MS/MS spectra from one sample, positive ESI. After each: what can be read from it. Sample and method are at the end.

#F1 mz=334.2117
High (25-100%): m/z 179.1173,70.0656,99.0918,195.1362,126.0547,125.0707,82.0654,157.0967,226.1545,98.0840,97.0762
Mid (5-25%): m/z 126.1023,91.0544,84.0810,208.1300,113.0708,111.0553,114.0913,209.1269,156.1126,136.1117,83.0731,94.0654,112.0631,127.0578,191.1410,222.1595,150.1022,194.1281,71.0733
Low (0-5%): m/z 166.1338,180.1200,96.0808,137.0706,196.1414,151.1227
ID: Fragments with one fitting formula: 156.1126 C7H14N3O+, 150.1022 C8H12N3+, 136.1117 C9H14N+, 126.1023 C6H12N3+, 113.0708 C5H9N2O+, 111.0553 C5H7N2O+, 99.0918 C5H11N2+, 97.0762 C5H9N2+, 94.0654 C6H8N+, 91.0544 C7H7+, 84.0810 C5H10N+, 82.0654 C5H8N+, 70.0656 C4H8N+. Possible markers: 91.0544 (benzyl or tropylium), 84.0810 (lysine or pipecolate immonium), 70.0656 (proline immonium). Formula: undetermined. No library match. It comes off at 2.9 min.

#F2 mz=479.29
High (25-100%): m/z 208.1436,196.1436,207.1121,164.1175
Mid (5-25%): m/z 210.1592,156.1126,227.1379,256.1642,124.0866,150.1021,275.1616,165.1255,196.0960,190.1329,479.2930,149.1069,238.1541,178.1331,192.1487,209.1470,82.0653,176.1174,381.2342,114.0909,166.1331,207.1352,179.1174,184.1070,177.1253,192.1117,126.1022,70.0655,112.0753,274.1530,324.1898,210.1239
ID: Fragments with one fitting formula: 150.1021 C8H12N3+, 149.1069 C9H13N2+, 126.1022 C6H12N3+, 124.0866 C6H10N3+, 82.0653 C5H8N+, 70.0655 C4H8N+. Formula: undetermined. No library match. It comes off at 2.9 min.

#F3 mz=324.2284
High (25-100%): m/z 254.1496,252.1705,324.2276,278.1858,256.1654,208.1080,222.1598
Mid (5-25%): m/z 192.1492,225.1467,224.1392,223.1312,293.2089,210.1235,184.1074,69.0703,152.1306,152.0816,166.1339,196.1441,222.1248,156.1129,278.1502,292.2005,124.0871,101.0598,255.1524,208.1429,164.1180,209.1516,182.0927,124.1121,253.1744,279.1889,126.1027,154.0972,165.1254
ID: Fragments with one fitting formula: 166.1339 C9H16N3+, 164.1180 C9H14N3+, 156.1129 C7H14N3O+, 154.0972 C7H12N3O+, 152.0816 C7H10N3O+, 126.1027 C6H12N3+, 124.1121 C8H14N+, 124.0871 C6H10N3+, 101.0598 C5H9O2+, 69.0703 C5H9+. Formula: undetermined. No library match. It comes off at 2.9 min.

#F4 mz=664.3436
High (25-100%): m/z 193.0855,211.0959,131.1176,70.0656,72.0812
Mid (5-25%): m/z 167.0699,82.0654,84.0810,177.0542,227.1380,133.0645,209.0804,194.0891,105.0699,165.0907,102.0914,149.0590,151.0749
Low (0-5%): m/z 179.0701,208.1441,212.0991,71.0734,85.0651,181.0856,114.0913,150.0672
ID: Fragments with one fitting formula: 105.0699 C8H9+, 102.0914 C5H12NO+, 84.0810 C5H10N+, 82.0654 C5H8N+, 72.0812 C4H10N+, 70.0656 C4H8N+. Possible markers: 70.0656 (proline immonium). Formula: undetermined. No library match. It comes off at 2.9 min.

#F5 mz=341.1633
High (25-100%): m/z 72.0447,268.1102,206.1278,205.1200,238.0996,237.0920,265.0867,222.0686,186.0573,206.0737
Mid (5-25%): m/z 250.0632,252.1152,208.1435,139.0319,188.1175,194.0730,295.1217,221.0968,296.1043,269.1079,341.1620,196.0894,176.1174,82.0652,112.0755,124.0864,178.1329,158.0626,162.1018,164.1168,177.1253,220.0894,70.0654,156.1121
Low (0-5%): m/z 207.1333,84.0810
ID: Fragments with one fitting formula: 124.0864 C6H10N3+, 82.0652 C5H8N+, 72.0447 C3H6NO+, 70.0654 C4H8N+. Formula: undetermined. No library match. It comes off at 2.9 min.

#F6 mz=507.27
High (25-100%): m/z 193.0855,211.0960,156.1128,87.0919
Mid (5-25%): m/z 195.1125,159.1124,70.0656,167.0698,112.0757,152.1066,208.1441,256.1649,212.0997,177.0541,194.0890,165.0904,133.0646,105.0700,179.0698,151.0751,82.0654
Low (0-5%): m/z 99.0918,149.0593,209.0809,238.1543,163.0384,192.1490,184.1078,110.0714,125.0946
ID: Fragments with one fitting formula: 156.1128 C7H14N3O+, 105.0700 C8H9+, 87.0919 C4H11N2+, 82.0654 C5H8N+, 70.0656 C4H8N+. Formula: undetermined. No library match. It comes off at 2.9 min.

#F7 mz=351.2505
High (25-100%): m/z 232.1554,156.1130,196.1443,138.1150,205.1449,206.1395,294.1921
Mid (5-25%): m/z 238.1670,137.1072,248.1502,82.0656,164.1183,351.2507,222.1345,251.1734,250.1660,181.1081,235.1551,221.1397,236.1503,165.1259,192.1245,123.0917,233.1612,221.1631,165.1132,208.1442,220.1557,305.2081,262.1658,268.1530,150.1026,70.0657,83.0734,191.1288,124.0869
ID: Fragments with one fitting formula: 164.1183 C9H14N3+, 156.1130 C7H14N3O+, 150.1026 C8H12N3+, 137.1072 C8H13N2+, 124.0869 C6H10N3+, 123.0917 C7H11N2+, 82.0656 C5H8N+, 70.0657 C4H8N+. Formula: undetermined. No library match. It comes off at 3.0 min.

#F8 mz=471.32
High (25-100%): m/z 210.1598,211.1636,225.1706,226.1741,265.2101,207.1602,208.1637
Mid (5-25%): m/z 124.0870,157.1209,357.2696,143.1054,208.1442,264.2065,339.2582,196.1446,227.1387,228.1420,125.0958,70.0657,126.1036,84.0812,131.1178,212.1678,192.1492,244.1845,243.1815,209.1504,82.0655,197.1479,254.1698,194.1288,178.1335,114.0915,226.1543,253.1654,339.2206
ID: Fragments with one fitting formula: 124.0870 C6H10N3+, 114.0915 C6H12NO+, 84.0812 C5H10N+, 82.0655 C5H8N+, 70.0657 C4H8N+. Possible markers: 84.0812 (lysine or pipecolate immonium), 70.0657 (proline immonium). Formula: undetermined. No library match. It comes off at 3.0 min.

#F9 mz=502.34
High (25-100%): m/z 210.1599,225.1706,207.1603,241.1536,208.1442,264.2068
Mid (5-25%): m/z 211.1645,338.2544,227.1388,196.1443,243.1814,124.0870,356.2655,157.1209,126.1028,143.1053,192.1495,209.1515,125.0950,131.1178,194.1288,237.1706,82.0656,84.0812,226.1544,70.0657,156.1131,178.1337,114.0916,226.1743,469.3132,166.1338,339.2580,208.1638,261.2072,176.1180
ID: Fragments with one fitting formula: 166.1338 C9H16N3+, 156.1131 C7H14N3O+, 126.1028 C6H12N3+, 124.0870 C6H10N3+, 114.0916 C6H12NO+, 84.0812 C5H10N+, 82.0656 C5H8N+, 70.0657 C4H8N+. Formula: undetermined. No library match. It comes off at 3.0 min.

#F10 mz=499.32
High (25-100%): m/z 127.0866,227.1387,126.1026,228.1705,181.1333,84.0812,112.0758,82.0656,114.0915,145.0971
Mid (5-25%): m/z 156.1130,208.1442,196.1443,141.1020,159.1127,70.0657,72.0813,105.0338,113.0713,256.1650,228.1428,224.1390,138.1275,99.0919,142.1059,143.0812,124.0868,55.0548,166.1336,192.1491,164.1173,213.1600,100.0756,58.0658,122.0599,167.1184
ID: Fragments with one fitting formula: 167.1184 C9H15N2O+, 166.1336 C9H16N3+, 156.1130 C7H14N3O+, 145.0971 C6H13N2O2+, 143.0812 C6H11N2O2+, 138.1275 C9H16N+, 126.1026 C6H12N3+, 124.0868 C6H10N3+, 114.0915 C6H12NO+, 113.0713 C5H9N2O+, 112.0758 C6H10NO+, 99.0919 C5H11N2+, 84.0812 C5H10N+, 82.0656 C5H8N+, 72.0813 C4H10N+, 70.0657 C4H8N+, 58.0658 C3H8N+, 55.0548 C4H7+. Possible markers: 84.0812 (lysine or pipecolate immonium), 70.0657 (proline immonium). Formula: undetermined. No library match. It comes off at 3.0 min.

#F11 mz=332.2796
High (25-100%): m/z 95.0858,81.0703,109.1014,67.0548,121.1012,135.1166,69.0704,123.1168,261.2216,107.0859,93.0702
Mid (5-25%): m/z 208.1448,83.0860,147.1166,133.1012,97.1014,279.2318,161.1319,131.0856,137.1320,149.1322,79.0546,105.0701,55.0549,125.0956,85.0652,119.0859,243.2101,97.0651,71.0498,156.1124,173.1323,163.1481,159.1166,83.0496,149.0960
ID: Fragments with one fitting formula: 131.0856 C10H11+, 123.1168 C9H15+, 121.1012 C9H13+, 119.0859 C9H11+, 109.1014 C8H13+, 107.0859 C8H11+, 105.0701 C8H9+, 97.1014 C7H13+, 97.0651 C6H9O+, 95.0858 C7H11+, 93.0702 C7H9+, 85.0652 C5H9O+, 83.0860 C6H11+, 83.0496 C5H7O+, 81.0703 C6H9+, 79.0546 C6H7+, 71.0498 C4H7O+, 69.0704 C5H9+, 67.0548 C5H7+, 55.0549 C4H7+. Formula: undetermined. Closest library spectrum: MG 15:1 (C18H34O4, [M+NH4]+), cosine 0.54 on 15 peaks; too weak to name it. It comes off at 3.0 min.

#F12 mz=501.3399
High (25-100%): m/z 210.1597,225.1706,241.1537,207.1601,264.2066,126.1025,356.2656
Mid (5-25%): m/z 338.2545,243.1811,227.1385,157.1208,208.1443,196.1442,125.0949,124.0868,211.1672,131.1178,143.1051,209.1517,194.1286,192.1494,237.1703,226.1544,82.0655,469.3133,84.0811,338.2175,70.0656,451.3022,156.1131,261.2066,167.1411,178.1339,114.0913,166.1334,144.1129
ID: Fragments with one fitting formula: 166.1334 C9H16N3+, 156.1131 C7H14N3O+, 144.1129 C6H14N3O+, 126.1025 C6H12N3+, 124.0868 C6H10N3+, 84.0811 C5H10N+, 82.0655 C5H8N+, 70.0656 C4H8N+. Formula: undetermined. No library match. It comes off at 3.0 min.

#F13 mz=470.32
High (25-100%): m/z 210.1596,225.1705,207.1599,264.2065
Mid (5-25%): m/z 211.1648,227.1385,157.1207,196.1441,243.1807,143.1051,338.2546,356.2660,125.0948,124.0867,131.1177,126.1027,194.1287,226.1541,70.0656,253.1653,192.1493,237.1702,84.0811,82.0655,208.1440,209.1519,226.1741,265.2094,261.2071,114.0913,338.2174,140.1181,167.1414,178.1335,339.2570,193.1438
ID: Fragments with one fitting formula: 140.1181 C7H14N3+, 126.1027 C6H12N3+, 124.0867 C6H10N3+, 84.0811 C5H10N+, 82.0655 C5H8N+, 70.0656 C4H8N+. Formula: undetermined. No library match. It comes off at 3.0 min.

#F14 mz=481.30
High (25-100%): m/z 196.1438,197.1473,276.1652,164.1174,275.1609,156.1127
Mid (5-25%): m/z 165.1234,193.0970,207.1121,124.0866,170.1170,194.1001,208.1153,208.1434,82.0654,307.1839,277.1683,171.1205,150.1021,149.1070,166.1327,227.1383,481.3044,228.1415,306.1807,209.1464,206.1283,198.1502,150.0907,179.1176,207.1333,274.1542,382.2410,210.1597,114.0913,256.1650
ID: Fragments with one fitting formula: 165.1234 C6H17N2O3+, 156.1127 C7H14N3O+, 150.1021 C8H12N3+, 149.1070 C9H13N2+, 124.0866 C6H10N3+, 82.0654 C5H8N+. Formula: undetermined. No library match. It comes off at 3.0 min.

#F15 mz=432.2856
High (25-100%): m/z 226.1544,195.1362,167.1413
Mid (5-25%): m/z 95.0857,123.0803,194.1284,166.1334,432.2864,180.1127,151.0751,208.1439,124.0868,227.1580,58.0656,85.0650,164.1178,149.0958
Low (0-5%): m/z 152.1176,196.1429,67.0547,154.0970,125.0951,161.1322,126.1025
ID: Fragments with one fitting formula: 166.1334 C9H16N3+, 164.1178 C9H14N3+, 124.0868 C6H10N3+, 95.0857 C7H11+, 85.0650 C5H9O+, 58.0656 C3H8N+. Formula: undetermined. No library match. It comes off at 3.0 min.

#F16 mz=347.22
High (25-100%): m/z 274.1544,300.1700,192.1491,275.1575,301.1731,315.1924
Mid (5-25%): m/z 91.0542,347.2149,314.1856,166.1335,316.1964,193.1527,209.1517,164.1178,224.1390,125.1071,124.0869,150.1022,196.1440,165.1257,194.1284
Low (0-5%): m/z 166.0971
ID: Fragments with one fitting formula: 166.1335 C9H16N3+, 164.1178 C9H14N3+, 150.1022 C8H12N3+, 125.1071 C7H13N2+, 124.0869 C6H10N3+, 91.0542 C7H7+. Possible markers: 91.0542 (benzyl or tropylium). Formula: undetermined. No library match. It comes off at 3.0 min.

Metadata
Organism or sample type: Euphorbiaceae
Mass spectrometer: Q-Exactive Plus
Preparation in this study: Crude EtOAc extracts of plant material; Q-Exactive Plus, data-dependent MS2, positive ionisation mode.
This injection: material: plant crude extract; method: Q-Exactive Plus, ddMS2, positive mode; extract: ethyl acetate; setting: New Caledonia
Project: New Caledonian Euphorbiaceae part1
